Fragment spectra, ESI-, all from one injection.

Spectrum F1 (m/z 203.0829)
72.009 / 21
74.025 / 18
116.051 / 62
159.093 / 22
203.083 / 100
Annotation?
Tentatively Tryptophan, NC(Cc1c[nH]c2ccccc12)C(=O)O (C11H12N2O2, [M-H]-).
Peak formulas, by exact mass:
m/z 72.009 C2H2NO2-
m/z 74.025 C2H4NO2-
m/z 116.051 C8H6N- (loss of C3H5NO2)
m/z 159.093 C10H11N2- (loss of CO2)
m/z 203.083 C11H11N2O2- (precursor)
Structure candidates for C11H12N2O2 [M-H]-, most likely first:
0.55 Tryptophan, NC(Cc1c[nH]c2ccccc12)C(=O)O
0.16 O=C(O)C1CC2c3ccccc3NC2N1
0.29 none of these

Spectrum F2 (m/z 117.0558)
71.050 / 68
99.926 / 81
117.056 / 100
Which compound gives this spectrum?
Ion formula C5H9O3-; adduct and structure open.

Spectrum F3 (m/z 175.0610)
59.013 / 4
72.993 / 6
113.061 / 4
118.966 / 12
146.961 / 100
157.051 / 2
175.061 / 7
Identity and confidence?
Ion formula C7H11O5-; adduct and structure open. Some main peaks are unassigned, so the spectrum may be mixed.

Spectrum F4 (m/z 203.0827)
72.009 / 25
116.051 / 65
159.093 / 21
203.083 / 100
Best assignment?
Tentatively Tryptophan, NC(Cc1c[nH]c2ccccc12)C(=O)O (C11H12N2O2, [M-H]-).
Peak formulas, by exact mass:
m/z 72.009 C2H2NO2-
m/z 116.051 C8H6N- (loss of C3H5NO2)
m/z 159.093 C10H11N2- (loss of CO2)
m/z 203.083 C11H11N2O2- (precursor)
Structure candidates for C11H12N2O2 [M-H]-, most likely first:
0.55 Tryptophan, NC(Cc1c[nH]c2ccccc12)C(=O)O
0.16 O=C(O)C1CC2c3ccccc3NC2N1
0.29 none of these

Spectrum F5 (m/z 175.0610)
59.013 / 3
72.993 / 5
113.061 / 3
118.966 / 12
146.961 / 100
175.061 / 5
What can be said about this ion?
Ion formula C7H11O5-; adduct and structure open. Some main peaks are unassigned, so the spectrum may be mixed.

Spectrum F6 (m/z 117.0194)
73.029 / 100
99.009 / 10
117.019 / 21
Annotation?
[M-H]- of C4H6O4, probably Succinic acid, O=C(O)CCC(=O)O.
Peak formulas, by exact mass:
m/z 73.029 C3H5O2- (loss of CO2)
m/z 99.009 C4H3O3- (loss of H2O)
m/z 117.019 C4H5O4- (precursor)
Structure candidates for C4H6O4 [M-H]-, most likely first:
0.72 Succinic acid, O=C(O)CCC(=O)O
0.28 none of these

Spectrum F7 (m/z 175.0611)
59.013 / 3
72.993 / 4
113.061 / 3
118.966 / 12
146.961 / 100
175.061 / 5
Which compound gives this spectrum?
Ion formula C7H11O5-; adduct and structure open. Some main peaks are unassigned, so the spectrum may be mixed.

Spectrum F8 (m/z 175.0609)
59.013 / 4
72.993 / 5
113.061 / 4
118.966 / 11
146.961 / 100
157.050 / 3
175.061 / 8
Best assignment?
Ion formula C7H11O5-; adduct and structure open. Some main peaks are unassigned, so the spectrum may be mixed.
